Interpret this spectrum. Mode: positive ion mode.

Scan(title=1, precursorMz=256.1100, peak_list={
    55.0550: (186, "C4H7+"),
    67.0549: (164, "C5H7+"),
    69.0341: (229, "C4H5O+"),
    69.0706: (113, "C5H9+"),
    70.0992: 172,
    71.0497: (211, "C4H7O+"),
    79.0547: (268, "C6H7+"),
    81.0704: (247, "C6H9+"),
    82.0738: 109,
    83.0494: (148, "C5H7O+"),
    86.0605: (626, "C4H8NO+"),
    91.0547: (125, "C7H7+"),
    93.0702: (165, "C7H9+"),
    95.0495: (123, "C6H7O+"),
    95.0860: (189, "C7H11+"),
    96.0891: 132,
    99.0445: (243, "C5H7O2+"),
    105.0706: (120, "C8H9+"),
    107.0494: (128, "C7H7O+"),
    107.0860: (440, "C8H11+"),
    109.0649: (121, "C7H9O+"),
    109.1012: (112, "C8H13+"),
    123.0805: 113,
    124.0837: 158,
    135.0805: (261, "C9H11O+"),
    141.0909: (129, "C8H13O2+"),
    142.0944: 196,
    152.0787: 131,
    169.0861: 332,
    170.0893: 631,
    192.1381: (515, "C12H18NO+ (CHClO lost)"),
    210.1572: 198,
    213.0546: (112, "C10H12ClNO2+•"),
    220.1330: (999, "C13H18NO2+ (HCl lost)"),
    238.1184: 109,
    238.1452: 380
})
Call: Best ion formula, uncertain: C13H19ClNO2+. The call may need more than this one scan. (p = 0.52). Retention time: 3.9 min.
Possible structures for C13H18ClNO2 [M+H]+ (probability): Radafaxine, CC1NC(C)(C)COC1(O)c1cccc(Cl)c1 17%; hydroxybupropion, CC(NC(C)(C)CO)C(=O)c1cccc(Cl)c1 3%; 2-(4-chlorophenyl)-3,5,5-trimethylmorpholin-2-ol, CC1NC(C)(C)COC1(O)c1ccc(Cl)cc1 3%; not listed 77%

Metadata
Source given for the study: chemicals
Mass spectrometer: Q Exactive Plus
Material: carnitine
Dose: 10 uM
Setting: Floor surface
Time: 10080 min
Title: Swabbing Project Massive Documents data
Tags: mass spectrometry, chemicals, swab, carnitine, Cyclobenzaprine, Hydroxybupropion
